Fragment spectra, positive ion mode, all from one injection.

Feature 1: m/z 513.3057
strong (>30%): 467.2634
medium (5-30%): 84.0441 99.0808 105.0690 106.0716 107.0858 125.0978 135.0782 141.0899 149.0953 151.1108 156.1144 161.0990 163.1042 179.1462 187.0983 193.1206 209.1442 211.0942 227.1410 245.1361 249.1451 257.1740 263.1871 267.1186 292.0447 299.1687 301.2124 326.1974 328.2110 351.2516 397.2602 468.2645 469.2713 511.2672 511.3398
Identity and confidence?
Neutral losses: C2H6O to 467.2634. Low-mass fragments fit 107.0858 C8H11+, 99.0808 C6H11O+, 84.0441 C4H6NO+. No formula scored well. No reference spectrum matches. RT 5.5 min.

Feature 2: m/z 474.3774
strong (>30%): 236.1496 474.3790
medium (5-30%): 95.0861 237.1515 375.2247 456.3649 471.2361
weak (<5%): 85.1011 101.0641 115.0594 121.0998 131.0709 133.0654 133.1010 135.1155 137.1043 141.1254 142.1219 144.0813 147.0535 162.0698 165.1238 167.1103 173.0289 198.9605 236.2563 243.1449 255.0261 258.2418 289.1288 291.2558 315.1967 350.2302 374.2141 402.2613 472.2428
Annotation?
Tentative composition C26H52NO6+. (p = 0.70). RT 6.4 min.
Peaks: m/z 85.1011 C6H13+; m/z 95.0861 C7H11+; m/z 133.1010 C10H13+; m/z 144.0813 C10H10N+; m/z 236.1496 C10H22NO5+; m/z 474.3790 precursor

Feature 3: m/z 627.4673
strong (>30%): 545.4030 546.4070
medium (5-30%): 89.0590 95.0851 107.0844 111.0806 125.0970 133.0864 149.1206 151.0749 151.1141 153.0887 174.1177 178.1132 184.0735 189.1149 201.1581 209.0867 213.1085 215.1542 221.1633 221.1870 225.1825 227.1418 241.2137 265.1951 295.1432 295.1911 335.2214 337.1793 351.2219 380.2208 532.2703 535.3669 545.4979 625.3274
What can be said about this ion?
Low-mass fragments fit 133.0864 C6H13O3+, 125.0970 C8H13O+, 95.0851 C7H11+, 89.0590 C4H9O2+. No formula scored well. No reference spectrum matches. RT 6.5 min.

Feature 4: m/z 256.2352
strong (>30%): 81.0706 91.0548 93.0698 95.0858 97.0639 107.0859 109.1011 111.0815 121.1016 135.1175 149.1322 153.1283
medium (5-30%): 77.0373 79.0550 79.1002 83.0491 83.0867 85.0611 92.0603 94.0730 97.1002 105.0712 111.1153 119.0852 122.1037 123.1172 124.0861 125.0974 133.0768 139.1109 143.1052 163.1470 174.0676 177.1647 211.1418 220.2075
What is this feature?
No formula scored well. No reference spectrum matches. RT 7.2 min.

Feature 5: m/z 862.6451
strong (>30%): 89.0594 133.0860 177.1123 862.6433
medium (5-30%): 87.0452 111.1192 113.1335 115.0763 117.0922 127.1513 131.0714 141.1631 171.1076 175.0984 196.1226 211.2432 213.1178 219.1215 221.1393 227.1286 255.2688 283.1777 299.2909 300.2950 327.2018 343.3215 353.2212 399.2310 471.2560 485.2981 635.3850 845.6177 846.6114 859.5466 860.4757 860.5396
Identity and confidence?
Likely formula C43H88O15 ([M+NH4]+, ion C43H92NO15+). (p = 0.75). RT 7.4 min.
Peaks: m/z 89.0594 C4H9O2+; m/z 113.1335 C8H17+; m/z 115.0763 C6H11O2+; m/z 133.0860 C6H13O3+; m/z 141.1631 C10H21+; m/z 175.0984 C11H13NO+•; m/z 177.1123 C8H17O4+; m/z 211.2432 C15H31+; m/z 219.1215 C10H19O5+; m/z 221.1393 C10H21O5+; m/z 227.1286 C12H19O4+; m/z 255.2688 C17H35O+; m/z 283.1777 C15H25NO4+•; m/z 327.2018 C14H31O8+; m/z 343.3215 C21H43O3+; m/z 399.2310 C28H31O2+; m/z 635.3850 C28H59O15+; m/z 845.6177 C43H89O15+ (NH3 lost); m/z 846.6114 C42H88NO15+ (CH4 lost); m/z 862.6433 precursor
Structure candidates for C43H88O15 [M+NH4]+, most likely first: CCCCCCCCCCCCCCCOCCOCCOCCOCCOCCOCCOCCOCCOCCOCCOCCOCCOCCOCCO 38%; none of these 62%

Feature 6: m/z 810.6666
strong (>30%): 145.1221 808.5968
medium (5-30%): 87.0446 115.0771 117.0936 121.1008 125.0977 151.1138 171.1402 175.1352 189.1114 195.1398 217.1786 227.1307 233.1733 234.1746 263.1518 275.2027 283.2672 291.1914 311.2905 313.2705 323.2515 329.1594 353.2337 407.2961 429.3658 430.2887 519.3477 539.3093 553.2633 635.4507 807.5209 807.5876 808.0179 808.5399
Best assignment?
Low-mass fragments fit 121.1008 C9H13+, 87.0446 C4H7O2+. No formula scored well. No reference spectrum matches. RT 8.5 min.

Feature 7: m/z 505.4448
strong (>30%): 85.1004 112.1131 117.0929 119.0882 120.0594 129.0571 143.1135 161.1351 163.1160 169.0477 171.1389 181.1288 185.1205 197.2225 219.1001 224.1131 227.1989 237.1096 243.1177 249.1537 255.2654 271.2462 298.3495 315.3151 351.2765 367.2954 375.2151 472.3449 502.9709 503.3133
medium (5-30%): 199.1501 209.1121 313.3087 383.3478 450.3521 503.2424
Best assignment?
Low-mass fragments fit 171.1389 C10H19O2+, 112.1131 C7H14N+, 85.1004 C6H13+. No formula scored well. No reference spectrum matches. RT 8.6 min.

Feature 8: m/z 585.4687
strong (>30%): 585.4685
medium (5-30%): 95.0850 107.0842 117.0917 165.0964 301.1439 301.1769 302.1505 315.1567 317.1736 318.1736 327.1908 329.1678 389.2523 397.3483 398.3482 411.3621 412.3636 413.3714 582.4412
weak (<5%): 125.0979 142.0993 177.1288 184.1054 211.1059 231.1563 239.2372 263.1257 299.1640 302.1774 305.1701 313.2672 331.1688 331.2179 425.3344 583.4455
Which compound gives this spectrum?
Tentative composition C32H66NaO7+. This ion alone may not settle the call. RT 8.9 min.

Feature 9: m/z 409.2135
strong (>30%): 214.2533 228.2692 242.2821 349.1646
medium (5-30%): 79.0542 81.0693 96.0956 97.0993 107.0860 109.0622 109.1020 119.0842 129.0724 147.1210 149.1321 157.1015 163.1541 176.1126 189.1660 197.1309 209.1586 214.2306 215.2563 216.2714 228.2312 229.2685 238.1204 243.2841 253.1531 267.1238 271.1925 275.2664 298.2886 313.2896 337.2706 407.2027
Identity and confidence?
Low-mass fragments fit 157.1015 C12H13+, 149.1321 C11H17+, 109.1020 C8H13+, 107.0860 C8H11+, 81.0693 C6H9+, 79.0542 C6H7+. No formula scored well. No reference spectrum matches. RT 8.9 min.

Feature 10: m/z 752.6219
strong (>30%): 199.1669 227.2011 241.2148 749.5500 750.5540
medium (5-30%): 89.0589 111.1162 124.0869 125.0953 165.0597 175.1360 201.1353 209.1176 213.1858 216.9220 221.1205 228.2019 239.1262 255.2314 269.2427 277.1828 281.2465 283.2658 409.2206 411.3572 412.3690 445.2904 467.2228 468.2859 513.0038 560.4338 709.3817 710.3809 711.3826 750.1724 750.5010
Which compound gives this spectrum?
Low-mass fragments fit 111.1162 C8H15+, 89.0589 C4H9O2+. No formula scored well. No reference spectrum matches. RT 9.4 min.

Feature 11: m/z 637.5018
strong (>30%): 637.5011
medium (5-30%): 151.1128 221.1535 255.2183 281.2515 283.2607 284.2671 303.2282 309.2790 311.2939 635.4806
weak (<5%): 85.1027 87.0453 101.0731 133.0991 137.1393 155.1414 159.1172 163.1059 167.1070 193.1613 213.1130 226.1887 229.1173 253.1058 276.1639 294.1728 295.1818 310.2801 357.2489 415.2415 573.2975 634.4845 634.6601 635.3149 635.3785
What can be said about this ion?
Low-mass fragments fit 159.1172 C12H15+, 151.1128 C10H15O+. No formula scored well. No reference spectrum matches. RT 9.5 min.

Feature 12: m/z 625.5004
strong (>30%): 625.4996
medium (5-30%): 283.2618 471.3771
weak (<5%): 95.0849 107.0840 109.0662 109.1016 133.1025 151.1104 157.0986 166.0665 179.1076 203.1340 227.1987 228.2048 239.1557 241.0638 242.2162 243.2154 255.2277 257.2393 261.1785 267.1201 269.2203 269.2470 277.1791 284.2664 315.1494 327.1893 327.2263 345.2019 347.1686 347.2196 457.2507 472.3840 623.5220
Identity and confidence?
Low-mass fragments fit 109.1016 C8H13+, 95.0849 C7H11+. No formula scored well. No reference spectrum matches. RT 9.6 min.

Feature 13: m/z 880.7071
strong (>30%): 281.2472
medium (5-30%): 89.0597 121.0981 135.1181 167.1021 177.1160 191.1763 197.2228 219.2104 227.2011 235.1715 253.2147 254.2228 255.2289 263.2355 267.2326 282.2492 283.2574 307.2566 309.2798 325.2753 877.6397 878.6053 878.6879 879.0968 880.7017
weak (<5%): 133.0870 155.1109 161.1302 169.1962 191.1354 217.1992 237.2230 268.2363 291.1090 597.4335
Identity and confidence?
Tentative composition C48H98NO12+. This spectrum alone may not be enough to confirm it. (p = 0.53). RT 9.6 min.
Peaks: m/z 169.1962 C12H25+; m/z 219.2104 C16H27+; m/z 227.2011 C14H27O2+; m/z 253.2147 C16H29O2+; m/z 263.2355 C18H31O+; m/z 267.2326 C17H31O2+; m/z 281.2472 C18H33O2+; m/z 291.1090 C12H19O8+; m/z 309.2798 C20H37O2+; m/z 325.2753 C20H37O3+; m/z 880.7017 precursor
Structure candidates for C48H94O12 [M+NH4]+, most likely first: CCCCCCCCCCCCCCCCCC(=O)OCCOCCOCCOCCOCCOCCOCCOCCOCCOC(=O)CCCCCCCCCCC 22%; none of these 78%

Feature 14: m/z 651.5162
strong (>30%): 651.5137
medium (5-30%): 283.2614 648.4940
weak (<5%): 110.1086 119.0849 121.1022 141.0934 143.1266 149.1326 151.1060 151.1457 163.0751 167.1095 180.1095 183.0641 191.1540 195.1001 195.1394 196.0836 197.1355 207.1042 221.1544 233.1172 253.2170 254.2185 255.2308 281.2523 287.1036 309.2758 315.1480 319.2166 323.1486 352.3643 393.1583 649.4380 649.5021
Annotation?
Low-mass fragments fit 149.1326 C11H17+, 121.1022 C9H13+, 119.0849 C9H11+. No formula scored well. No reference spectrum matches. RT 9.7 min.

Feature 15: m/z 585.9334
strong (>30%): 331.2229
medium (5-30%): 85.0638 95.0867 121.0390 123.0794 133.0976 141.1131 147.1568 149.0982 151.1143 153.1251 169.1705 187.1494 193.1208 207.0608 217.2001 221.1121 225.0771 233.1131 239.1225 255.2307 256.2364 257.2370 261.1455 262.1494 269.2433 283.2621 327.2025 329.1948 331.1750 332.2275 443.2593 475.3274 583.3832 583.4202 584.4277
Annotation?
Low-mass fragments fit 169.1705 C10H21N2+, 141.1131 C6H13N4+. No formula scored well. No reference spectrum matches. RT 9.7 min.

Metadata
Source: Homo sapiens
Instrument: maXis
Method: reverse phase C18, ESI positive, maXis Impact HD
Clinical group: transplant recipients, chronic illness
Extract: methanol 100%
Treatment: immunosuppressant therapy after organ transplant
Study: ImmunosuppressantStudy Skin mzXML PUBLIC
